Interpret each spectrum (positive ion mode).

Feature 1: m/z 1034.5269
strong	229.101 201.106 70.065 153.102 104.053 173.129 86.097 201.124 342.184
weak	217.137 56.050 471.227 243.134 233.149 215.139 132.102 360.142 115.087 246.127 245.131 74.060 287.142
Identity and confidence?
By mass alone: 173.129 C8H17N2O2+, 153.102 C8H13N2O+, 132.102 C6H14NO2+, 115.087 C5H11N2O+, 86.097 C5H12N+, 74.060 C3H8NO+, 70.065 C4H8N+, 56.050 C3H6N+. Elutes at 243 s.

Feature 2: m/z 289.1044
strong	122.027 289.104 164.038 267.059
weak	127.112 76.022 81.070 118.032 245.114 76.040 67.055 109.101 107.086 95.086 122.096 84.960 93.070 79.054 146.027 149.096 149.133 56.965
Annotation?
Losses from the precursor: CO2 to 245.114. By mass alone: 122.096 C8H12N+, 109.101 C8H13+, 107.086 C8H11+, 95.086 C7H11+, 81.070 C6H9+, 76.040 C2H6NO2+, 67.055 C5H7+. Elutes at 244 s.

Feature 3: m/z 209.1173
strong	84.960 149.096 [C10H13O+ (C2H4O2 lost)] 139.039 [C7H7O3+ (C5H10 lost)] 109.065 [C7H9O+] 125.986
weak	143.997 97.028 [C5H5O2+] 191.143 102.970 131.086 [C10H11+ (C2H6O3 lost)] 93.070 [C7H9+] 135.081 [C9H11O+ (C3H6O2 lost)] 107.086 [C8H11+] 121.101 [C9H13+ (C3H4O3 lost)] 167.013 95.049 [C6H7O+] 95.086 [C7H11+] 67.055 [C5H7+] 81.070 [C6H9+] 149.132 209.117 [precursor] 163.112 [C11H15O+ (CH2O2 lost)]
Which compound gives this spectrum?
Ion formula C12H17O3+; adduct and structure open. Estimated probability 0.98. Elutes at 245 s.

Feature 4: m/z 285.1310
strong	285.131 [precursor]
weak	95.086 [C7H11+] 81.070 [C6H9+] 109.101 [C8H13+] 105.070 [C8H9+] 67.054 [C5H7+] 135.117 [C10H15+] 107.085 [C8H11+] 93.070 [C7H9+] 119.085 [C9H11+] 147.117 [C11H15+] 99.081 [C6H11O+] 239.125 [C11H20NaO4+ (CH2O2 lost)] 71.086 [C5H11+] 123.080 [C8H11O+] 206.045 85.065 [C5H9O+] 57.070 [C4H9+] 83.086 [C6H11+] 181.050 55.055 [C4H7+] 79.055 [C6H7+]
Which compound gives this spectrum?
Best ion formula, uncertain: C12H22NaO6+. This ion alone may not settle the call. Estimated probability 0.88. Elutes at 246 s.

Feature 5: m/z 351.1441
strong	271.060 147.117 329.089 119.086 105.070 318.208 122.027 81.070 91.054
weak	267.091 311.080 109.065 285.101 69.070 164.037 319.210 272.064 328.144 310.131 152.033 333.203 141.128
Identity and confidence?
By mass alone: 147.117 C11H15+, 141.128 C9H17O+, 119.086 C9H11+, 109.065 C7H9O+, 105.070 C8H9+, 91.054 C7H7+, 81.070 C6H9+, 69.070 C5H9+. Elutes at 247 s.

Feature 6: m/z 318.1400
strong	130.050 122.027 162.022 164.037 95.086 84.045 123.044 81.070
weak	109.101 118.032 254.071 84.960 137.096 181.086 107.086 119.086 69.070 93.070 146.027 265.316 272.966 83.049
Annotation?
By mass alone: 109.101 C8H13+, 107.086 C8H11+, 95.086 C7H11+, 93.070 C7H9+, 84.045 C4H6NO+, 83.049 C5H7O+, 81.070 C6H9+, 69.070 C5H9+. Elutes at 248 s.

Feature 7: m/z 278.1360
strong	278.137 [precursor] 246.185 98.021 [C2H5NNaO2+] 203.105 [C11H16NaO2+ (C2H5NO2 lost)] 107.085 [C8H11+] 95.086 [C7H11+] 151.076 [C9H11O2+] 133.101 [C10H13+] 81.070 [C6H9+] 93.070 [C7H9+]
weak	255.023 259.169 161.133 [C12H17+] 214.038 105.070 [C8H9+] 137.096 [C9H13O+] 119.085 [C9H11+] 254.075 203.144 231.138 109.101 [C8H13+] 260.169
Identity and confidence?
Ion formula C13H21NNaO4+; adduct and structure open. Likely class: Carboxylic acids and derivatives. This ion alone may not settle the call. Estimated probability 0.98. Elutes at 250 s.

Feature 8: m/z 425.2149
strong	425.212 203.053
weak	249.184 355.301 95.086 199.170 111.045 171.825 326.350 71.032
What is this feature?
Candidate ion formulas, none certain: C20H34NaO8+ (score 0.20, explains 58%). Losses from the precursor: C6H8O6 to 249.184. By mass alone: 95.086 C7H11+. Elutes at 251 s.

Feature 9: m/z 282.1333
strong	109.029 [C6H5O2+] 179.107 [C11H15O2+] 207.102 [C12H15O3+ (C2H5NO2 lost)]
weak	69.070 [C5H9+] 81.070 [C6H9+] 109.101 [C8H13+] 76.040 [C2H6NO2+] 107.086 [C8H11+] 264.161 184.060 [C8H10NO4+ (C6H10O lost)] 71.086 [C5H11+] 95.086 [C7H11+] 133.101 [C10H13+] 259.122 99.081 [C6H11O+] 263.164 121.101 [C9H13+] 282.136 [precursor] 97.065 [C6H9O+] 85.065 [C5H9O+] 189.165 93.070 [C7H9+]
Annotation?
Likely formula C14H19NO5 ([M+H]+, ion C14H20NO5+). Likely class: Carboxylic acids and derivatives. Estimated probability 0.80. Elutes at 253 s.

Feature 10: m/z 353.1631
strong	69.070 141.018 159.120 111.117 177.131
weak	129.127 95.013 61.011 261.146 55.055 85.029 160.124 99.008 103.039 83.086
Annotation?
Candidate ion formulas, none certain: C15H29O7S+ (score 0.79, explains 90%). Top candidate: [M+H]+ of C15H28O7S. Assuming C15H29O7S+: main product ions: 177.131 C9H21OS+, 159.120 C9H19S+, 141.018 C6H5O4+, 129.127 C8H17O+, 111.117 C8H15+, 95.013 C5H3O2+, 69.070 C5H9+, 61.011 C2H5S+, 55.055 C4H7+. Losses from the precursor: C6H8O6 to 177.131. Elutes at 254 s.

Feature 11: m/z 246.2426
strong	246.243 [precursor]
weak	229.125 142.159 [C9H20N+] 81.070 [C6H9+] 88.076 [C4H10NO+] 87.027 69.070 [C5H9+] 200.147 106.086 [C4H12NO2+] 125.096 [C8H13O+] 67.055 [C5H7+] 70.065 [C4H8N+] 228.232 [C14H30NO+ (H2O lost)] 57.070 [C4H9+] 83.086 [C6H11+] 58.995 101.042 191.070 201.127 76.022 55.055 [C4H7+] 102.091 [C5H12NO+]
What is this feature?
Best ion formula, uncertain: C14H32NO2+. Estimated probability 0.84. Elutes at 260 s.
Possible structures for C14H28O2 [M+NH4]+ (probability): 0.26 Myristic acid, CCCCCCCCCCCCCC(=O)O; 0.05 Methyl tridecanoate, CCCCCCCCCCCCC(=O)OC; 0.69 other

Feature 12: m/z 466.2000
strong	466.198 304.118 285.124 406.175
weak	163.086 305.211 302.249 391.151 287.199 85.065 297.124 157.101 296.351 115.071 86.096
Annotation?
By mass alone: 157.101 C12H13+, 86.096 C5H12N+, 85.065 C5H9O+. Elutes at 262 s.

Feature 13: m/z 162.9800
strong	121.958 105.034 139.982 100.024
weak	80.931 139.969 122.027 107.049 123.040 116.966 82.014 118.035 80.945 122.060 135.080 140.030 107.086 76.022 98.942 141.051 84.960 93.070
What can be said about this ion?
No annotation. Elutes at 262 s.

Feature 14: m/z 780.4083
strong	159.092 [C10H11N2+] 141.103 [C7H13N2O+] 300.171 [C17H22N3O2+] 86.097 [C5H12N+] 187.087 [C11H11N2O+] 322.155 [C19H20N3O2+]
weak	272.176 [C16H22N3O+] 136.076 [C8H10NO+] 170.060 [C11H8NO+] 130.050 [C5H8NO3+] 110.071 [C5H8N3+] 305.127 147.076 [C5H11N2O3+] 434.382 130.065 [C9H8N+] 640.602 626.236 [C32H32N7O7+] 70.065 [C4H8N+] 132.081 [C9H10N+] 113.107 [C6H13N2+] 84.081 [C5H10N+] 120.081 [C8H10N+]
What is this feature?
Likely formula C43H53N7O7 ([M+H]+, ion C43H54N7O7+). Estimated probability 0.86. Elutes at 263 s.

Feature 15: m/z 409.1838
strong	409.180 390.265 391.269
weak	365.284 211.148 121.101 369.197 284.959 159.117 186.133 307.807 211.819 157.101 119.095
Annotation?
By mass alone: 159.117 C12H15+, 157.101 C12H13+, 121.101 C9H13+. Elutes at 264 s.

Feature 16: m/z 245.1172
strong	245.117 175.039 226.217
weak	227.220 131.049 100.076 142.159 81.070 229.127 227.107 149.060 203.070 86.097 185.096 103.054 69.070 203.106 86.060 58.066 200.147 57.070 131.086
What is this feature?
Ion formula C15H17O3+; adduct and structure open. Elutes at 264 s.

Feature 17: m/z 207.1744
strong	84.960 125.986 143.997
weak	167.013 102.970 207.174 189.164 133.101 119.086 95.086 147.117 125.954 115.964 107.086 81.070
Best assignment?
Ion formula C14H23O+; adduct and structure open. Much of the strong signal is not assigned to this ion. Elutes at 265 s.

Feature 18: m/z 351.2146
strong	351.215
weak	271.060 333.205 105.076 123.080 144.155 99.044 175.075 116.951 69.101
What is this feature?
Losses from the precursor: H2O to 333.205. By mass alone: 123.080 C8H11O+, 99.044 C5H7O2+. Elutes at 267 s.

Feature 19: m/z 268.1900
strong	208.133 [C12H18NO2+ (C3H8O lost)]
weak	250.144 204.138 [C13H18NO+ (C2H8O2 lost)] 148.076 209.136 95.086 136.076 166.087 81.070 109.101 268.190 [precursor] 222.149 181.159 67.055
Annotation?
Likely formula C15H25NO3 ([M+H]+, ion C15H26NO3+). Estimated probability 0.84. Elutes at 268 s.

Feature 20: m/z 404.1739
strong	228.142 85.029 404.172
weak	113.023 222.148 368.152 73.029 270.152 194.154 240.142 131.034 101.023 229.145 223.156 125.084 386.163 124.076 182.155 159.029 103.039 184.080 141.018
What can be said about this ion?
Candidate ion formulas, none certain: C18H30NO7S+ (score 0.87, explains 93%). Top candidate: [M+H]+ of C18H29NO7S. Assuming C18H30NO7S+: peaks explained: 368.152 C18H26NO5S+, 270.152 C14H24NO2S+, 240.142 C13H22NOS+, 228.142 C12H22NOS+, 222.148 C13H20NO2+, 194.154 C12H20NO+, 131.034 C5H7O4+, 113.023 C5H5O3+, 101.023 C4H5O3+, 85.029 C4H5O2+, 73.029 C3H5O2+. Losses from the precursor: 2 H2O to 368.152, C6H8O6 to 228.142. Elutes at 275 s.

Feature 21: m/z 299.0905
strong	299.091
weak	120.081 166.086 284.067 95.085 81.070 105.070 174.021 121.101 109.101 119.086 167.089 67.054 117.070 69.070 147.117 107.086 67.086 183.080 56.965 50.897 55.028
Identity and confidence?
By mass alone: 147.117 C11H15+, 121.101 C9H13+, 120.081 C8H10N+, 119.086 C9H11+, 117.070 C9H9+, 109.101 C8H13+, 107.086 C8H11+, 105.070 C8H9+, 95.085 C7H11+, 81.070 C6H9+, 69.070 C5H9+, 67.054 C5H7+. Elutes at 278 s.

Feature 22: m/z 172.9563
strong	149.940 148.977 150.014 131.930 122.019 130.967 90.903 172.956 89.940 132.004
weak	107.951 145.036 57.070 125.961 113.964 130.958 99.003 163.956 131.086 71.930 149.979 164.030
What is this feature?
Likely inorganic or metal-containing ion. Estimated probability 0.80. Elutes at 279 s.

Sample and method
Species: Mus musculus
Instrument: Q Exactive
Preparation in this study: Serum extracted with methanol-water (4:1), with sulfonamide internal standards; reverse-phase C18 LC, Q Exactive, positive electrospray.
Study design: Mouse serum metabolomics comparing sleep-deprived mice with controls. Serum was collected at necropsy and analysed by untargeted LC-MS/MS in positive mode.
Material: serum
Treatment: sleep deprivation
Method: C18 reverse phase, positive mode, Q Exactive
Extract: methanol-water (4:1)
Strain: C57BL/6N
Project: ONR Primary - plasma
Accession: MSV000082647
